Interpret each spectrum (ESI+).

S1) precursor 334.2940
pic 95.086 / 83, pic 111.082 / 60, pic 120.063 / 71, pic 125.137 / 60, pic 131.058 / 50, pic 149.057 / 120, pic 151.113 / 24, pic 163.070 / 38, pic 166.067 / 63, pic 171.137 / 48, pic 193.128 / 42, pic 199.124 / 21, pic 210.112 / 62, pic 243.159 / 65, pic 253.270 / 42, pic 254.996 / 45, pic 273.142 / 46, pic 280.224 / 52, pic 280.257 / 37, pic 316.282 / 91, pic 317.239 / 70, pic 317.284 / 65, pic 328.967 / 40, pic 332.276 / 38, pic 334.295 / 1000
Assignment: Ion formula probably C18H40NO4+. A better scan would help confirm this. Retention time: 302 s.

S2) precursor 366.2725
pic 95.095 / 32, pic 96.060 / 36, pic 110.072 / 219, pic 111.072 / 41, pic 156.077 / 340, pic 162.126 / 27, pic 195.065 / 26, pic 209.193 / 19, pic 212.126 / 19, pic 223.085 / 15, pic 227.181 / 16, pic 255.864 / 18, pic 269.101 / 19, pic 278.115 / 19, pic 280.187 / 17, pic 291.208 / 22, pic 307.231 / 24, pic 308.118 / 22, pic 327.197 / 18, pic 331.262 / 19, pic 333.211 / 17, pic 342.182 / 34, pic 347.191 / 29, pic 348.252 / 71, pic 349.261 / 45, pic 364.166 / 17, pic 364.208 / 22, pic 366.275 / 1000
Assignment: Tentatively C14:0 N-Acyl Histidine, CCCCCCCCCCCCCC(=O)NC(Cc1cnc[nH]1)C(=O)O or a related isomer (C20H35N3O3, [M+H]+). Confidence 0.58. Retention time: 303 s.
Structure candidates for C20H35N3O3 [M+H]+, most likely first: C14:0 N-Acyl Histidine, CCCCCCCCCCCCCC(=O)NC(Cc1cnc[nH]1)C(=O)O 0.06; His-C14:0, CCCCCCCCCCCCCC(=O)NC(Cc1ncc[nH]1)C(=O)O 0.05; none of these 0.89
Peaks: 110.072 C5H8N3+; 156.077 C6H10N3O2+; 162.126 C11H16N+; 291.208 C17H27N2O2+ loss of C3H9NO; 366.275 C20H36N3O3+ (precursor)

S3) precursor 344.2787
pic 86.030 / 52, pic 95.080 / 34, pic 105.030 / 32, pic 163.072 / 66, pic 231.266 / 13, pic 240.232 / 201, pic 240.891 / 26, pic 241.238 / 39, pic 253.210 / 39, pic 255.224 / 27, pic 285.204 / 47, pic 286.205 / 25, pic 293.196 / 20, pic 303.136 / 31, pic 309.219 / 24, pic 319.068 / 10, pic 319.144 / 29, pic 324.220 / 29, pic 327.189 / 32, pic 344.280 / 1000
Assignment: Composition C19H38NO4+; not identified further. Retention time: 304 s.

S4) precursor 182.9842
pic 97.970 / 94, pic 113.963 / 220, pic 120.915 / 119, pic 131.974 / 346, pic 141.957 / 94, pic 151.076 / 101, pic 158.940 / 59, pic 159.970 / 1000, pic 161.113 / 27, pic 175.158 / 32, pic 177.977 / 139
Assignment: Reads as inorganic or metal-containing ion. Confidence 0.80. Retention time: 305 s.

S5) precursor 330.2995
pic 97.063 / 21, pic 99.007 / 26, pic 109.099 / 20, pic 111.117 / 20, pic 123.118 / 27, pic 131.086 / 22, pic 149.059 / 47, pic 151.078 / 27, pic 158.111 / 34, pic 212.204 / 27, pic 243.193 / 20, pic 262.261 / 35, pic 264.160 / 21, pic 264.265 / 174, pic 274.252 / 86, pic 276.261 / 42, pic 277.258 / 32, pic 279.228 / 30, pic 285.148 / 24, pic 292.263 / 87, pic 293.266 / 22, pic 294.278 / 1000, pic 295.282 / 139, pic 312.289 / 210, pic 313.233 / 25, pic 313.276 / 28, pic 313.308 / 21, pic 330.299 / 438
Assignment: Likely formula C19H39NO3 ([M+H]+, ion C19H40NO3+). A better scan would help confirm this. Confidence 0.70. Retention time: 306 s.
Peaks: 294.278 C19H36NO+ loss of 2 H2O; 312.289 C19H38NO2+ loss of H2O; 330.299 C19H40NO3+ (precursor)

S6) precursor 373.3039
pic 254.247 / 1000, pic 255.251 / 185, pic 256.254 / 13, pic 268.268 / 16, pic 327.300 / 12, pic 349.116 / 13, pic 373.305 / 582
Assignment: Tentatively CCCCCCCCCCCCCC(=O)NCCN(CCO)CC(=O)O or a related isomer (C20H40N2O4, [M+H]+). Likely class: Carboxylic acids and derivatives. Confidence 0.60. Retention time: 307 s.
Structure candidates for C20H40N2O4 [M+H]+, most likely first: CCCCCCCCCCCCCC(=O)NCCN(CCO)CC(=O)O 0.60; none of these 0.40
Peaks: 254.247 C16H32NO+; 373.305 C20H41N2O4+ (precursor)

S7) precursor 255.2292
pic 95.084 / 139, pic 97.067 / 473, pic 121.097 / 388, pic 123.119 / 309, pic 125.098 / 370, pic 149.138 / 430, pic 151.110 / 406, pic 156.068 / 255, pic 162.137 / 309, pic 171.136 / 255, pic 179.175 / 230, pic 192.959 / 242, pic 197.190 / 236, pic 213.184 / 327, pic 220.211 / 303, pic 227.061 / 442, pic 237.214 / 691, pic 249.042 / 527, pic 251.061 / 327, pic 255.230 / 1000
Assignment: Composition C16H31O2+; not identified further. A better scan would help confirm this. Some main peaks are unassigned, so the spectrum may be mixed. Retention time: 307 s.

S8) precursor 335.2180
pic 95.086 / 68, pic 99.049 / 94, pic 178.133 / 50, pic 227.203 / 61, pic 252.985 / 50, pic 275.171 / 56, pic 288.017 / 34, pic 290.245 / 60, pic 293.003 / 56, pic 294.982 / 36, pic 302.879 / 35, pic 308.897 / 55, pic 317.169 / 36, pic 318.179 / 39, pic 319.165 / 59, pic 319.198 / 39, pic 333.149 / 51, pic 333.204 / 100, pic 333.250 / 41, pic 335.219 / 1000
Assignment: Ion formula probably C20H31O4+. A better scan would help confirm this. Retention time: 309 s.

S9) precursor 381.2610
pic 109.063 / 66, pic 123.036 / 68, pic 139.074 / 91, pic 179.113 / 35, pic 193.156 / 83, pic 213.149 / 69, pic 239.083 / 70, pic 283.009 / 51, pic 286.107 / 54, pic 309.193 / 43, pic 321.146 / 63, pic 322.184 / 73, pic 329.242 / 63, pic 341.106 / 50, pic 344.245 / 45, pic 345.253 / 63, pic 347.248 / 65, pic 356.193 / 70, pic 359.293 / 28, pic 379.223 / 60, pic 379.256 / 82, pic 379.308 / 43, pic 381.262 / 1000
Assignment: Ion formula probably C22H37O5+. A better scan would help confirm this. Retention time: 309 s.

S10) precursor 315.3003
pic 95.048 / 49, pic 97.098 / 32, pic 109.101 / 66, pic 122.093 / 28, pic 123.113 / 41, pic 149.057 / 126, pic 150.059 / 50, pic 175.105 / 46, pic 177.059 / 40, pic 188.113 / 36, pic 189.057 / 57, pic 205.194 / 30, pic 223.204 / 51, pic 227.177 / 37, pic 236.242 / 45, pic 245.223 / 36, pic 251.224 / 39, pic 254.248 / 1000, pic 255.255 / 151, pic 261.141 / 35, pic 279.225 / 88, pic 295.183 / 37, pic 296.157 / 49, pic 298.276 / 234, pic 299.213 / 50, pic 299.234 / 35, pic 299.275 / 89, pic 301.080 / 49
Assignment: Likely formula C18H38N2O2 ([M+H]+, ion C18H39N2O2+). Confidence 0.80. Retention time: 310 s.
Structure candidates for C18H38N2O2 [M+H]+, most likely first: N-[2-(2-hydroxyethylamino)ethyl]tetradecanamide, CCCCCCCCCCCCCC(=O)NCCNCCO 0.14; N-[2-(2-aminoethoxy)ethyl]tetradecanamide, CCCCCCCCCCCCCC(=O)NCCOCCN 0.05; N,N-dimethyl-2-(tetradecanoylamino)ethanamine oxide, CCCCCCCCCCCCCC(=O)NCC[N+](C)(C)[O-] 0.04; N-(3-aminopropyl)-15-hydroxypentadecanamide, NCCCNC(=O)CCCCCCCCCCCCCCO 0.03; none of these 0.74
Peaks: 95.048 C6H7O+; 109.101 C8H13+; 223.204 C15H27O+ loss of C3H12N2O; 254.248 C16H32NO+ loss of C2H7NO; 298.276 C18H36NO2+ loss of NH3

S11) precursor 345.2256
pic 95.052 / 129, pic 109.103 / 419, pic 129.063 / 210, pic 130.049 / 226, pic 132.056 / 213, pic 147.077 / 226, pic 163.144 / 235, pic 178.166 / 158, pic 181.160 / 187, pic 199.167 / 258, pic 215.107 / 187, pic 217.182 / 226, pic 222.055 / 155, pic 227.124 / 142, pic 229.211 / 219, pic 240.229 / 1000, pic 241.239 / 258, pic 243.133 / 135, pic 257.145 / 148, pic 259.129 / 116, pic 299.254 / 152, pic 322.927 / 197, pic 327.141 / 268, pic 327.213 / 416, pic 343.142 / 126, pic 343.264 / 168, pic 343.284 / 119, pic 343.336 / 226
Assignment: Ion formula probably C18H33O6+. A better scan would help confirm this. Some main peaks are unassigned, so the spectrum may be mixed. Retention time: 310 s.

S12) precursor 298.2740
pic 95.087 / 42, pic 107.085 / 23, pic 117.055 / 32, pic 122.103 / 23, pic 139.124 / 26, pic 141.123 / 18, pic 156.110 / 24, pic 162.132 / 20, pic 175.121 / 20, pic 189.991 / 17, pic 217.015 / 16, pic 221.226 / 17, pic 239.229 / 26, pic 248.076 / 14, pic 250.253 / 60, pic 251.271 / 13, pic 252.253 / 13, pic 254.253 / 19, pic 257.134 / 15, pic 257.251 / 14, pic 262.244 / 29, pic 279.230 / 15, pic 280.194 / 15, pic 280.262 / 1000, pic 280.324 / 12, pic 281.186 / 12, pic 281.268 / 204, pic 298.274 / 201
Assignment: Composition C18H36NO2+; not identified further. A better scan would help confirm this. Confidence 0.97. Retention time: 311 s.
Peaks: 95.087 C7H11+; 250.253 C17H32N+ loss of CH4O2; 280.262 C18H34NO+ loss of H2O; 298.274 C18H36NO2+ (precursor)

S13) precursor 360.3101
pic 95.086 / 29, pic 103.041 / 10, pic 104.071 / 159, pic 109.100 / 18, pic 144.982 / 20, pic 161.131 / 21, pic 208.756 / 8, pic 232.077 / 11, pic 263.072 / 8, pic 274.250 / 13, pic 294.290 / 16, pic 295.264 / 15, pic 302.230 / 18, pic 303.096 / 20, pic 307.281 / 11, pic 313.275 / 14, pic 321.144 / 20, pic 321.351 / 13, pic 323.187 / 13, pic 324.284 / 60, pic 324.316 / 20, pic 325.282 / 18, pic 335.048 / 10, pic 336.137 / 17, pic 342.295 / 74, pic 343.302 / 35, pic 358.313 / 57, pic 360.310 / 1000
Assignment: Ion formula probably C20H42NO4+. Retention time: 311 s.

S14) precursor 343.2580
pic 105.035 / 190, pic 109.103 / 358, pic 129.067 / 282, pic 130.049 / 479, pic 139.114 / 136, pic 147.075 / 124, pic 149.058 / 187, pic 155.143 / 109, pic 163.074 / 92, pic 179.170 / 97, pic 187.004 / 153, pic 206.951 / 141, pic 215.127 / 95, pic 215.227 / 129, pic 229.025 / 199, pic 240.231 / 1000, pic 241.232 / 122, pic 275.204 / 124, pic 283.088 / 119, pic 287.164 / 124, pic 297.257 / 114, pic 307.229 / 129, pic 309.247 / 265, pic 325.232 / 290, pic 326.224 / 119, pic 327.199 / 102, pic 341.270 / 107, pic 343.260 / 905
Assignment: Ion formula probably C18H35N2O4+. Retention time: 312 s.

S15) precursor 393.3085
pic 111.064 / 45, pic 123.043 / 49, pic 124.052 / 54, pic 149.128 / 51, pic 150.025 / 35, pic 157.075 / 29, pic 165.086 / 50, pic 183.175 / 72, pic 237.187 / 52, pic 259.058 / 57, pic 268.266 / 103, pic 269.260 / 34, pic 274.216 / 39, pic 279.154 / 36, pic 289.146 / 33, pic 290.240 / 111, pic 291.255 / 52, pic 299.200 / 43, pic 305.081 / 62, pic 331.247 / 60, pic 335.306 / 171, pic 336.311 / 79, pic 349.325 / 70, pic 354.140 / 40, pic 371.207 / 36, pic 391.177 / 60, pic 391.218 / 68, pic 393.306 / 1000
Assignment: Ion formula probably C21H42N2NaO3+. A better scan would help confirm this. Retention time: 315 s.

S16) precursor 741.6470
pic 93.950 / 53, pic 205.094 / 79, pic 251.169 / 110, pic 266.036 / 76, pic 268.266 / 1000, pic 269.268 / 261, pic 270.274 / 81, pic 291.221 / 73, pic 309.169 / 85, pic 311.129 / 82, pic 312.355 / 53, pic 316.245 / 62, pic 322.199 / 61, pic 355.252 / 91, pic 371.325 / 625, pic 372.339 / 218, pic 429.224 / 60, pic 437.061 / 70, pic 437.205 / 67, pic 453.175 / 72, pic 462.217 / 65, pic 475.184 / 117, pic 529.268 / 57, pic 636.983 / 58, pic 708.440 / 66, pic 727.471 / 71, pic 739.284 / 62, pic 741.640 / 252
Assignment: Ion formula probably C42H85N4O6+. A better scan would help confirm this. Retention time: 315 s.

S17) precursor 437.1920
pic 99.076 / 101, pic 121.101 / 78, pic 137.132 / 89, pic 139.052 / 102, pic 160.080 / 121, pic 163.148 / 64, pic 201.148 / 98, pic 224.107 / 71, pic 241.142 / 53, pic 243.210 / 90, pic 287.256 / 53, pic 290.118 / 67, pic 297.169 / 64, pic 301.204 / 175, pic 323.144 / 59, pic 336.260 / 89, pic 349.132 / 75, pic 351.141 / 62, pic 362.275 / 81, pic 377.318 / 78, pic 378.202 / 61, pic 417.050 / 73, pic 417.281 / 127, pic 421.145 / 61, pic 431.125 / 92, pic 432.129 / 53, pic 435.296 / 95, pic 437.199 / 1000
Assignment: Low-mass fragments fit 163.148 C12H19+, 137.132 C10H17+, 121.101 C9H13+. Formula: undetermined. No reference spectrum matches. Retention time: 315 s.

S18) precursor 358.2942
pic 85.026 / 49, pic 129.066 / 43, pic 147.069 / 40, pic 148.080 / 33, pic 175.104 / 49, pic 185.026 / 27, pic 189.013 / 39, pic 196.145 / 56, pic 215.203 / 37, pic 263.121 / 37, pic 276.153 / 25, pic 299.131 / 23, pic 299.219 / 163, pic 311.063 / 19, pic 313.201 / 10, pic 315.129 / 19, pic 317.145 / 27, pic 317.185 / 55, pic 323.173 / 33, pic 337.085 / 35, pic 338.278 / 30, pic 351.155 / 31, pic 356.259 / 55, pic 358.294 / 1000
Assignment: Ion formula probably C20H40NO4+. A better scan would help confirm this. Retention time: 315 s.

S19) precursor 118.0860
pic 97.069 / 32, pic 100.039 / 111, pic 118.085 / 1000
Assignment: Ion formula probably C5H12NO2+. A better scan would help confirm this. Retention time: 315 s.

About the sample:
Source: Homo sapiens
Mass spectrometer: maXis
Preparation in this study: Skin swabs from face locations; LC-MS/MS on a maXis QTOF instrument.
Sample: material: facial skin swab; time: day 14, 88 hours after use; treatment: Colgate facial cleanser
Dataset: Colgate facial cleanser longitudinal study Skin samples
Keywords: Facial cleanser, skin, temporal
